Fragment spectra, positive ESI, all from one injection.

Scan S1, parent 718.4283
86.0970:12 "C5H12N+"
124.9999:4
184.0733:100
718.4279:33 "C36H65NO11P+ (precursor)"
Interpretation: Likely the lipid PC 28:4;O3 (C36H64NO11P, [M+H]+). Retention 446 s.

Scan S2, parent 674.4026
86.0971:13 "C5H12N+"
184.0733:100
674.4025:49 "C34H61NO10P+ (precursor)"
Interpretation: Ion C34H61NO10P+, likely [M+H]+ of C34H60NO10P; structure open. Class: Glycerophospholipids. Retention 448 s.

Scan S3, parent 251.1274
59.0500:22 "C3H7O+"
71.1019:54
98.9849:20
121.0289:22 "C7H5O2+"
135.0807:7 "C9H11O+"
140.1131:5
149.0596:52 "C9H9O2+"
152.1077:4
164.0833:100 "C10H12O2+•"
212.9996:6
251.1270:5 "C14H19O4+ (precursor)"
Interpretation: Ion C14H19O4+, likely [M+H]+ of C14H18O4; structure open. Retention 448 s.

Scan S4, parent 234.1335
71.0475:38
71.0512:5
111.0444:7 "C6H7O2+"
155.0707:21 "C8H11O3+ (loss of C2H9NO2)"
173.0810:31 "C8H13O4+ (loss of C2H7NO)"
217.1071:100 "C10H17O5+ (loss of NH3)"
Interpretation: [M+NH4]+ of C10H16O5; probably Lactone G (AA-DEG), O=C1CCCCC(=O)OCCOCCO1 or a near isomer. Retention 457 s.
Ranked candidates for C10H16O5 [M+NH4]+: Lactone G (AA-DEG), O=C1CCCCC(=O)OCCOCCO1 41%; not listed 59%

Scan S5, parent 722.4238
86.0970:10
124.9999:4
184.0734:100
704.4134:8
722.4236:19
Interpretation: Ranked ion formulas (unconfirmed): C35H65NO12P+ (score 0.88, explains 100%). If right, neutral C35H64NO12P, [M+H]+. Under C35H65NO12P+: assigned ions: 704.4134 C35H63NO11P+, 86.0970 C5H12N+. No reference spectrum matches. Retention 459 s.

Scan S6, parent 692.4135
86.0970:6 "C5H12N+"
184.0733:100
674.4036:5 "C34H61NO10P+ (loss of H2O)"
692.4164:15 "C34H63NO11P+ (precursor)"
Interpretation: Ion C34H63NO11P+, likely [M+H]+ of C34H62NO11P; structure open. Class: Glycerophospholipids. Retention 459 s.

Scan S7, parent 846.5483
86.0971:13 "C5H12N+"
104.1075:5 "C5H14NO+"
125.0002:5
184.0733:100
185.0771:5
Interpretation: Tentatively the lipid PC 36:4;O4 (C44H80NO12P, [M+H]+). Retention 462 s.

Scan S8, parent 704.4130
86.0970:11 "C5H12N+"
124.9999:4
184.0734:100
704.4133:40 "C35H63NO11P+ (precursor)"
Interpretation: Ion formula probably C35H63NO11P+. Retention 462 s.

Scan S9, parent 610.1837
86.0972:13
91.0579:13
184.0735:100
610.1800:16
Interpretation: Likely siloxane background ion. A better scan would help confirm this. Retention 463 s.

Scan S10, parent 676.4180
86.0970:12 "C5H12N+"
184.0734:100
658.4074:12
676.4185:32 "C34H63NO10P+ (precursor)"
Interpretation: Likely the lipid PC 26:3;O2 (C34H62NO10P, [M+H]+). Retention 471 s.

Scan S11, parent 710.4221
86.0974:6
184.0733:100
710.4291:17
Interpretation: Low-mass fragments fit 86.0974 C5H12N+. Ranked ion formulas (unconfirmed): C34H65NO12P+ (score 0.19, explains 51%). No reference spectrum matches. Retention 474 s.

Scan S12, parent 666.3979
86.0970:11 "C5H12N+"
125.0000:4
184.0733:100
666.3964:31 "C32H61NO11P+ (precursor)"
Interpretation: Likely the lipid PC 24:2;O3 (C32H60NO11P, [M+H]+). Retention 478 s.

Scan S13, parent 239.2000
57.0706:8 "C4H9+"
69.0708:28 "C5H9+"
71.0433:100
71.0864:15 "C5H11+"
89.0603:50
95.0860:18 "C7H11+"
99.0811:9 "C6H11O+"
109.1020:12 "C8H13+"
114.1394:7
119.0859:13 "C9H11+"
133.0865:18
133.1015:14
147.1167:10
151.1115:8 "C10H15O+ (loss of C5H12O)"
189.1645:49 "C14H21+ (loss of CH6O2)"
207.1749:18 "C14H23O+ (loss of CH4O)"
221.0961:10
239.1986:9
Interpretation: Ion formula probably C15H27O2+. Retention 478 s.
Ranked candidates: COC1CCCCC1C1(C)OC1CC=C(C)C as [M+H]+ 11%; 10-methoxy-7-methyltrideca-4,6,12-trien-1-ol, C=CCC(CCC(C)=CC=CCCCO)OC as [M+H]+ 8%; Lyngbic acid, CCCCCCCC(CC=CCCC(=O)O)OC as [M+H-H2O]+ 6%; not listed 75%

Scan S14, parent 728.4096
86.0970:31 "C5H12N+"
125.0002:4
146.9818:14 "C2H5NaO4P+"
184.0733:86
185.0766:4
227.1271:7 "C10H20NaO4+"
319.2249:6 "C18H32NaO3+"
457.2580:9
527.3345:7
545.3438:19
728.4112:100 "C35H64NNaO11P+ (precursor)"
Interpretation: Ion formula probably C35H64NNaO11P+. This ion alone may not settle the call. Retention 479 s.

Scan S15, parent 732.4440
86.0970:12 "C5H12N+"
124.9997:5
184.0733:100
714.4343:4 "C37H65NO10P+ (loss of H2O)"
732.4421:31 "C37H67NO11P+ (precursor)"
Interpretation: Ion formula probably C37H67NO11P+. Retention 479 s.

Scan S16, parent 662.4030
86.0970:16 "C5H12N+"
125.0001:6
184.0733:100
662.4035:30 "C33H61NO10P+ (precursor)"
Interpretation: Ion formula probably C33H61NO10P+. Retention 480 s.

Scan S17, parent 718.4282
86.0970:11 "C5H12N+"
124.9998:5
184.0733:100
718.4280:35 "C36H65NO11P+ (precursor)"
Interpretation: Likely the lipid PC 28:4;O3 (C36H64NO11P, [M+H]+). Retention 481 s.

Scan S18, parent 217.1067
83.0498:7 "C5H7O+"
89.0602:11 "C4H9O2+"
101.0600:11 "C5H9O2+"
111.0444:50 "C6H7O2+"
129.0549:19 "C6H9O3+ (loss of C4H8O2)"
155.0702:90 "C8H11O3+ (loss of C2H6O2)"
173.0809:93 "C8H13O4+ (loss of C2H4O)"
199.0965:11 "C10H15O4+ (loss of H2O)"
217.1069:100 "C10H17O5+ (precursor)"
Interpretation: [M+H]+ of C10H16O5; best candidate, uncertain: Lactone G (AA-DEG), O=C1CCCCC(=O)OCCOCCO1. Retention 482 s.
Ranked candidates for C10H16O5 [M+H]+: Lactone G (AA-DEG), O=C1CCCCC(=O)OCCOCCO1 62%; not listed 38%

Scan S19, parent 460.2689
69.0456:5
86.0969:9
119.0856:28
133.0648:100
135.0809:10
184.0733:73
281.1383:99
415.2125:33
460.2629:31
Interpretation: Mass differences fit C2H7N to 415.2125. Low-mass fragments fit 135.0809 C9H11O+, 119.0856 C9H11+, 86.0969 C5H12N+. Formula: undetermined. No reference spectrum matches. Retention 482 s.

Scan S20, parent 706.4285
86.0970:10 "C5H12N+"
124.9999:4
184.0733:100
688.4182:18
706.4266:15 "C35H65NO11P+ (precursor)"
Interpretation: Ion formula probably C35H65NO11P+. Retention 484 s.

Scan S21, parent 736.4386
86.0970:11 "C5H12N+"
184.0733:100
718.4288:7
736.4388:19 "C36H67NO12P+ (precursor)"
Interpretation: Ion formula probably C36H67NO12P+. This ion alone may not settle the call. Retention 485 s.

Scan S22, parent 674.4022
86.0970:12 "C5H12N+"
124.9999:5
184.0733:100
674.4029:38 "C34H61NO10P+ (precursor)"
Interpretation: Ion C34H61NO10P+, likely [M+H]+ of C34H60NO10P; structure open. Class: Glycerophospholipids. Retention 486 s.

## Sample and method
MS platform: Q Exactive
This injection: method: reverse phase LC, Q Exactive, positive mode; run type: standard; material: lipid standard mix
Dataset: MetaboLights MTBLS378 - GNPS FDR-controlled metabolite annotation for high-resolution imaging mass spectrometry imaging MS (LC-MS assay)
Keywords: GNPS Metabolomics MetaboLights
